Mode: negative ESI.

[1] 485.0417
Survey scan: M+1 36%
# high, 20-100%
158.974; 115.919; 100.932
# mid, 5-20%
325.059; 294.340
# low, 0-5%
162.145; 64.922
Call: Likely inorganic or metal-containing ion. (p = 0.80). RT = 9.6 min Collision energy 21.5.

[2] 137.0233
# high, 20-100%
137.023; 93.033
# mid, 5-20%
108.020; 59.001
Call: Likely inorganic or metal-containing ion. This scan alone may not settle the call. (p = 0.78) The spectrum may be mixed. RT = 9.6 min Collision energy 21.5.

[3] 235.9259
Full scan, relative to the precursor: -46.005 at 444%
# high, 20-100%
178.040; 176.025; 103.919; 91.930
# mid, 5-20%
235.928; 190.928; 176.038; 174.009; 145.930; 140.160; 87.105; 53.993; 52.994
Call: Likely inorganic or metal-containing ion. This scan alone may not settle the call. (p = 0.78). RT = 9.6 min Collision energy 21.5.

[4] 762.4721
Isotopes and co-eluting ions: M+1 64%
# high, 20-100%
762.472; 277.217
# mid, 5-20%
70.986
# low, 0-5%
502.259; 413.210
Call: A weak lead: PS O-36:7, C42H70NO9P, [M-H]-. (p = 0.55). RT = 9.6 min Collision energy 21.5.
Peak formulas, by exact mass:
- 277.217: C18H29O2-
- 413.210: C21H34O6P-
- 502.259: C24H41NO8P-
- 762.472: C42H69NO9P- precursor

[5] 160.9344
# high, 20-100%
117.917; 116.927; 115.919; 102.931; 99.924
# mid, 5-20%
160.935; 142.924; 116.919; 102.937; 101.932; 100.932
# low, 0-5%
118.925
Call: Likely inorganic or metal-containing ion. (p = 0.80) The spectrum may be mixed. RT = 9.6 min Collision energy 21.5.

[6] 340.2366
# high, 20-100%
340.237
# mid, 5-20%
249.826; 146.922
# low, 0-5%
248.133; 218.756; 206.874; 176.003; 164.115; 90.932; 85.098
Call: The ion is C23H31O2-. What was isolated is the M+1 isotope of that ion. RT = 9.6 min Collision energy 21.5.

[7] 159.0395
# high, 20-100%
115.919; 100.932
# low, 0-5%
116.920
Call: Likely inorganic or metal-containing ion. (p = 0.80) The spectrum may be mixed. RT = 9.6 min Collision energy 21.5.

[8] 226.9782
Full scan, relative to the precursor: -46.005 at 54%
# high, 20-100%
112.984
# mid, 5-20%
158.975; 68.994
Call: Likely inorganic or metal-containing ion. This scan alone may not settle the call. (p = 0.78). RT = 9.6 min Collision energy 21.5.

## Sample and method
Organism or sample type: Solanum lycopersicum
Instrument: Thermo Q Exactive Plus Orbitrap
Treatment: control (no waterlogging)
Extract: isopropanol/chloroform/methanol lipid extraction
Method: C30 reversed phase, negative mode
Material: roots
Strain: Moneymaker
Run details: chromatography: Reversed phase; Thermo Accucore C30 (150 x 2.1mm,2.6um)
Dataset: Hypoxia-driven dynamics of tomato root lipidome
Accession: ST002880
